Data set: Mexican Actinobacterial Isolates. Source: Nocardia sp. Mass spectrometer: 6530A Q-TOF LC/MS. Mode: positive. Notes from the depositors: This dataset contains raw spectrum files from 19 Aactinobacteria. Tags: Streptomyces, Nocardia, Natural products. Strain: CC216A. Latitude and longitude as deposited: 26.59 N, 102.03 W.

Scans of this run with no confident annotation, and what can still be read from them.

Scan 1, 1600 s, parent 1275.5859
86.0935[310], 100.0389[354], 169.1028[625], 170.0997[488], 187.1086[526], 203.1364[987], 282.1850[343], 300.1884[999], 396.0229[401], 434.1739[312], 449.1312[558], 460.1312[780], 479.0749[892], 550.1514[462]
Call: No confident match or formula.

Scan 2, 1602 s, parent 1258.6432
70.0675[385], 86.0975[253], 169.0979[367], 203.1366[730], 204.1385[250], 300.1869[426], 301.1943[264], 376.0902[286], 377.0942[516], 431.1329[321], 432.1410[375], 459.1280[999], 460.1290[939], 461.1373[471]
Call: Tentative composition C62H89N12O16+. The selected precursor is its M+1 isotope peak. (p = 0.86)

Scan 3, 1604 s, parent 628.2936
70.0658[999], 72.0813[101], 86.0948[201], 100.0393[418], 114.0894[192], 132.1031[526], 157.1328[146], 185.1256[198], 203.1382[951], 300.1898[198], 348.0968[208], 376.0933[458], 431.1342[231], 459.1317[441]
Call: By mass alone: 86.0948 C5H12N+, 72.0813 C4H10N+, 70.0658 C4H8N+.

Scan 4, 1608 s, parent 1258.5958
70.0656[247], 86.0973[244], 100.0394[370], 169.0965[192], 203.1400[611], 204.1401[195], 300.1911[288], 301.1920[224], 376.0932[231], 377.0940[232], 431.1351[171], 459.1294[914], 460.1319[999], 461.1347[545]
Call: By mass alone: 86.0973 C5H12N+, 70.0656 C4H8N+.

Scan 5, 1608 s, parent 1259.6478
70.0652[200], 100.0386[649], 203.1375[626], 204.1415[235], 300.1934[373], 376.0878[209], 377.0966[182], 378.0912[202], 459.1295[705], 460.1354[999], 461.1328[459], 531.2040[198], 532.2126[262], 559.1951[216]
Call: Tentative composition C62H89N12O16+. The selected precursor is its M+2 isotope peak. (p = 0.72)

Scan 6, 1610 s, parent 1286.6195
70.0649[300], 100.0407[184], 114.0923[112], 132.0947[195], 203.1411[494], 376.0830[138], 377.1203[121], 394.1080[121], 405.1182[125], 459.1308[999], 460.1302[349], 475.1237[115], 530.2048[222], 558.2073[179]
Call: By mass alone: 100.0407 C4H6NO2+, 70.0649 C4H8N+.

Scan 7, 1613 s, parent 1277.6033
70.0632[215] C4H8N+, 72.0414[189], 100.0381[215], 181.0895[999], 282.1757[427], 300.1925[107], 378.1228[262], 449.1491[364], 462.1254[88], 683.2493[240], 865.4073[88], 964.3856[94], 1051.4319[175], 1164.5909[134]
Call: Tentatively Actinomycin D, Cc1c2oc3c(C)ccc(C(=O)NC4C(=O)NC(C(C)C)C(=O)N5CCCC5C(=O)N(C)CC(=O)N(C)C(C(C)C)C(=O)OC4C)c3nc-2c(C(=O)NC2C(=O)NC(C(C)C)C(=O)N3CCCC3C(=O)N(C)CC(=O)N(C)C(C(C)C)C(=O)OC2C)c(N)c1=O or a related isomer (C62H86N12O16, [M+Na]+). This ion alone may not settle the call. (p = 0.68)

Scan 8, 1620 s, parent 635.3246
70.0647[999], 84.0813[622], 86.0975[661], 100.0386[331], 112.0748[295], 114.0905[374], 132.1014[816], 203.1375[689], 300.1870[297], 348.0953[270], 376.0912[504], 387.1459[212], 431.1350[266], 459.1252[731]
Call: By mass alone: 86.0975 C5H12N+, 84.0813 C5H10N+, 70.0647 C4H8N+.

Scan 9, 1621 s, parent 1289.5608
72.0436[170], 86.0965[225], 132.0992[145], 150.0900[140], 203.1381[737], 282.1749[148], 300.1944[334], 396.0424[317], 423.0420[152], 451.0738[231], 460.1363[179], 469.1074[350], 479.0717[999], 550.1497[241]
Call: By mass alone: 86.0965 C5H12N+, 72.0436 C3H6NO+.

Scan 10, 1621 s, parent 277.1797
57.0700[504] C4H9+, 159.1156[161] C12H15+ loss of C5H10O3, 161.0929[684], 179.1026[94], 199.1402[41], 219.1370[74] C14H19O2+ loss of C3H6O, 235.1693[999] C15H23O2+ loss of C2H2O, 277.1765[231] C17H25O3+ (precursor)
Call: C17H25O3+; most likely C17H24O3 as [M+H]+. No structure assigned. (p = 0.88).
Structure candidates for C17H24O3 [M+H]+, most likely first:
  (2,6-ditert-butyl-4-formylphenyl) acetate, CC(=O)Oc1c(C(C)(C)C)cc(C=O)cc1C(C)(C)C: 0.06
  (2,4-ditert-butyl-6-formylphenyl) acetate, CC(=O)Oc1c(C=O)cc(C(C)(C)C)cc1C(C)(C)C: 0.04
  (3,6-ditert-butyl-2-formylphenyl) acetate, CC(=O)Oc1c(C(C)(C)C)ccc(C(C)(C)C)c1C=O: 0.04
  none of these: 0.86

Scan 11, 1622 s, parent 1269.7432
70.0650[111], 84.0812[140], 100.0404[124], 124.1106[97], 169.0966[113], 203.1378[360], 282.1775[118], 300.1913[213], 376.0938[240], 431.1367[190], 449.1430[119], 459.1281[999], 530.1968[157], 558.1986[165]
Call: By mass alone: 100.0404 C4H6NO2+, 84.0812 C5H10N+, 70.0650 C4H8N+.

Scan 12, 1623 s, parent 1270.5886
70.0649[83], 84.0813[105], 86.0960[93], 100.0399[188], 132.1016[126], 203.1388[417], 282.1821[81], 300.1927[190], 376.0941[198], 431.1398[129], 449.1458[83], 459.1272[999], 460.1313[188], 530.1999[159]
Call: By mass alone: 100.0399 C4H6NO2+, 86.0960 C5H12N+, 84.0813 C5H10N+, 70.0649 C4H8N+.

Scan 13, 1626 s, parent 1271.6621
70.0657[113] C4H8N+, 84.0804[135] C5H10N+, 100.0396[221] C4H6NO2+, 203.1388[471] C9H19N2O3+, 204.1393[186], 282.1820[164], 300.1907[264], 301.1945[161], 376.0951[135], 377.0947[120], 431.1318[185], 459.1296[999], 460.1356[627], 530.1935[106]
Call: Tentatively COC1NC(C(C)C)C(=O)N2CCCC2C(=O)N(C)CC(=O)N(C)C(C(C)C)C(=O)OC(C)C1NC(=O)c1ccc(C)c2oc3c(C)c(=O)c(N)c(C(=O)NC4C(=O)NC(C(C)C)C(=O)N5CCCC5C(=O)N(C)CC(=O)N(C)C(C(C)C)C(=O)OC4C)c-3nc12 or a related isomer (C63H90N12O16, [M+H]+). Likely class: Peptidomimetics. (p = 0.51).
Structure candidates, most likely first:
  Cc1c2oc3c(C)ccc(C(=O)NC4C(=O)NC(C(C)C)C(=O)N5CCCC5C(=O)N(C)CC(=O)N(C)C(C(C)C)C(=O)OC4C)c3nc-2c(C(=O)NC2C(=O)NC(C(C)C)C(=O)N3CCCC3C(=O)N(C)CC(=O)N(C)C(C(C)C)C(=O)OC2C)c(C)c1=O as [M+NH4]+: 0.11
  COC1NC(C(C)C)C(=O)N2CCCC2C(=O)N(C)CC(=O)N(C)C(C(C)C)C(=O)OC(C)C1NC(=O)c1ccc(C)c2oc3c(C)c(=O)c(N)c(C(=O)NC4C(=O)NC(C(C)C)C(=O)N5CCCC5C(=O)N(C)CC(=O)N(C)C(C(C)C)C(=O)OC4C)c-3nc12 as [M+H]+: 0.05
  Methylated actinomycin D, CNc1c(C(=O)CNC2C(=O)NC(C(C)C)C(=O)N3CCCC3C(=O)N(C)CC(=O)N(C)C(C(C)C)C(O)OC2C)c2nc3c(C(=O)NC4C(=O)NC(C(C)C)C(=O)N5CCCC5C(=O)N(C)CC(=O)N(C)C(C(C)C)C(=O)OC4C)cccc3oc-2c(C)c1=O as [M+H]+: 0.03
  none of these: 0.81

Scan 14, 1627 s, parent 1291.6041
70.0675[669], 100.0374[485], 132.1031[413] C6H14NO2+, 238.0811[392], 282.1807[617], 300.1939[997], 425.0683[611], 431.1405[582], 479.0692[999], 480.0740[982], 481.0713[388], 508.1924[415], 794.2968[406], 1065.4641[897]
Call: Likely Actinomycin X2, Cc1c2oc3c(C)ccc(C(=O)NC4C(=O)NC(C(C)C)C(=O)N5CCCC5C(=O)N(C)CC(=O)N(C)C(C(C)C)C(=O)OC4C)c3nc-2c(C(=O)NC2C(=O)NC(C(C)C)C(=O)N3CC(=O)CC3C(=O)N(C)CC(=O)N(C)C(C(C)C)C(=O)OC2C)c(N)c1=O or a close isomer (C62H84N12O17, [M+Na]+). Likely class: Peptidomimetics. This ion alone may not settle the call. (p = 0.72)

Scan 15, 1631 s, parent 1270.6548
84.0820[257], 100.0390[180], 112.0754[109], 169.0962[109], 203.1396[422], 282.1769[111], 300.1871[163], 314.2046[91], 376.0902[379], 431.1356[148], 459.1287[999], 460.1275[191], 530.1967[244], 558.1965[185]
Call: By mass alone: 84.0820 C5H10N+.

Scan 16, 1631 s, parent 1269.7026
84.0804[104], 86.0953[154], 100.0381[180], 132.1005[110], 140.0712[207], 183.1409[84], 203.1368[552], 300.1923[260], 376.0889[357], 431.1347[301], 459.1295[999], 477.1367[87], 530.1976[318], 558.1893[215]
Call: By mass alone: 86.0953 C5H12N+, 84.0804 C5H10N+.

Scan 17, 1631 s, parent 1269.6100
70.0673[98], 86.0973[258] C5H12N+, 100.0405[92] C4H6NO2+, 169.0947[87], 183.1195[79], 203.1390[361] C9H19N2O3+, 300.1888[199], 376.0956[158], 387.1447[111], 431.1336[386], 449.1363[156], 459.1325[999], 530.2055[181], 558.1959[136]
Call: Likely Actinomycin X2, Cc1c2oc3c(C)ccc(C(=O)NC4C(=O)NC(C(C)C)C(=O)N5CCCC5C(=O)N(C)CC(=O)N(C)C(C(C)C)C(=O)OC4C)c3nc-2c(C(=O)NC2C(=O)NC(C(C)C)C(=O)N3CC(=O)CC3C(=O)N(C)CC(=O)N(C)C(C(C)C)C(=O)OC2C)c(N)c1=O or a close isomer (C62H84N12O17, [M+H]+). (p = 0.82).
Structure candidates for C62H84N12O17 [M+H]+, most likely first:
  Actinomycin X2, Cc1c2oc3c(C)ccc(C(=O)NC4C(=O)NC(C(C)C)C(=O)N5CCCC5C(=O)N(C)CC(=O)N(C)C(C(C)C)C(=O)OC4C)c3nc-2c(C(=O)NC2C(=O)NC(C(C)C)C(=O)N3CC(=O)CC3C(=O)N(C)CC(=O)N(C)C(C(C)C)C(=O)OC2C)c(N)c1=O: 0.63
  RSP 01, Cc1c2oc3c(C)ccc(C(=O)NC4C(=O)NC(C(C)C)C(=O)N5CCCC5C(=O)N(C)CC(=O)N(C)C(C(C)C)C(=O)OC4C)c3nc-2c(C(=O)NC2C(=O)NC(C(C)C)C(=O)N3C(=O)CCC3C(=O)N(C)CC(=O)N(C)C(C(C)C)C(=O)OC2C)c(N)c1=O: 0.11
  none of these: 0.26

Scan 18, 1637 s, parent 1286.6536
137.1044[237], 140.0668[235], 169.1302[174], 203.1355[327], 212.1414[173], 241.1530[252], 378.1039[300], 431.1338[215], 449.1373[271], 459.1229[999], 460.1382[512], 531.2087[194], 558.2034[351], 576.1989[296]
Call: Not annotated.

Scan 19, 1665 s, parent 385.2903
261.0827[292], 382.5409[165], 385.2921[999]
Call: Tentative composition C20H42NaO5+. This ion alone may not settle the call.

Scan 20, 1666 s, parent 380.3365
57.0683[65] C4H9+, 109.0976[508], 133.0867[999], 151.0887[403]
Call: Likely 3,6,9,12-Tetraoxatetracosan-1-ol, CCCCCCCCCCCCOCCOCCOCCOCCO or a close isomer (C20H42O5, [M+NH4]+). (p = 0.83)

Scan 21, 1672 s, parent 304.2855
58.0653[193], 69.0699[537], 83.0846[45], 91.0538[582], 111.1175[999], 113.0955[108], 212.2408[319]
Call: Formula candidates: C17H38NO3+ (score 0.64, explains 81%). Under C17H38NO3+: assigned ions: 113.0955 C7H13O+, 111.1175 C8H15+, 91.0538 C7H7+, 83.0846 C6H11+, 69.0699 C5H9+, 58.0653 C3H8N+.

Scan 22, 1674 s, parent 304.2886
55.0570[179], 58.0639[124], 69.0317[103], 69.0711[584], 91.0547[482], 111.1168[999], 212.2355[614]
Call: Formula candidates: C17H38NO3+ (score 0.27, explains 88%). By mass alone: 69.0711 C5H9+, 58.0639 C3H8N+.

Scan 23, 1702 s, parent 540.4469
55.0543[71] C4H7+, 57.0707[515] C4H9+, 71.0848[999] C5H11+, 85.1022[558] C6H13+, 256.2678[111], 283.2654[115] C18H35O2+, 284.2977[87] C18H38NO+, 311.2863[123], 339.1182[50], 508.2446[160]
Call: C28H62NO8+; most likely C28H58O8 as [M+NH4]+. No structure assigned. Likely class: Organooxygen compounds. This scan alone may not settle the call. (p = 0.84).
Structure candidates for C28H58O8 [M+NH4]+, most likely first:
  CCCCCCCCCCCCCCOCCOCCOCCOCCOCCOCCOCCO: 0.11
  CCCCCCCCCCOCC(C)OCC(C)OCC(C)OCC(C)OCCOCCOCCO (in silico): 0.08
  CCCCCCCCCCCCOCC(C)OCC(C)OCCOCCOCCOCCOCCO: 0.06
  none of these: 0.75

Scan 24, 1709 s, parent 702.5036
55.0538[999] C4H7+, 69.0680[291] C5H9+, 81.0693[804] C6H9+, 83.0790[231], 93.0649[44], 98.0572[147], 99.0760[250], 135.1175[61] C10H15+, 155.0125[128], 185.0796[421] C9H13O4+, 561.4715[429]
Call: Tentative composition C38H73NO8P+. (p = 0.63)

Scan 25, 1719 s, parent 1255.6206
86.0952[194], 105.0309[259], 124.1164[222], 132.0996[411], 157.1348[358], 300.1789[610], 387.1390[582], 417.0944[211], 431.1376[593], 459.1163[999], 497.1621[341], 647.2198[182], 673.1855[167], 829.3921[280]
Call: By mass alone: 157.1348 C8H17N2O+, 86.0952 C5H12N+.

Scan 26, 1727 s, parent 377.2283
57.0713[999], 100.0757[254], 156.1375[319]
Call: Formula candidates: C17H33N2O7+ (score 0.13, explains 94%). By mass alone: 57.0713 C4H9+.

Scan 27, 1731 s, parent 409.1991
57.0694[999] C4H9+, 100.0716[355], 155.6150[45], 156.1336[127]
Call: Tentatively S-(dibutylcarbamoyldisulfanyl) N,N-dibutylcarbamothioate, CCCCN(CCCC)C(=O)SSSC(=O)N(CCCC)CCCC (C18H36N2O2S3, [M+H]+). (p = 0.65).
Structure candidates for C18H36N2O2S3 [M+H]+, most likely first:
  S-(dibutylcarbamoyldisulfanyl) N,N-dibutylcarbamothioate, CCCCN(CCCC)C(=O)SSSC(=O)N(CCCC)CCCC: 0.65
  none of these: 0.35

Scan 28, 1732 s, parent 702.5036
54.9341[89], 67.0514[439], 69.0667[463], 83.0869[214] C6H11+, 95.0854[999] C7H11+, 109.0954[292], 111.0800[590] C7H11O+, 135.1056[215], 149.1345[87], 280.2511[158], 479.1786[55], 561.4708[140], 563.7028[151]
Call: Tentative composition C38H73NO8P+. (p = 0.62)

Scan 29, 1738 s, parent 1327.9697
57.0706[188] C4H9+, 71.0859[165] C5H11+, 81.0684[203] C6H9+, 83.0870[145] C6H11+, 95.0842[386] C7H11+, 97.1023[96] C7H13+, 109.1023[82] C8H13+, 112.1222[87], 137.1327[200] C10H17+, 299.2516[65], 521.4505[110], 523.4636[999], 863.4543[67]
Call: Composition C70H141N2O16P2+; not identified further. This ion alone may not settle the call. (p = 0.97)
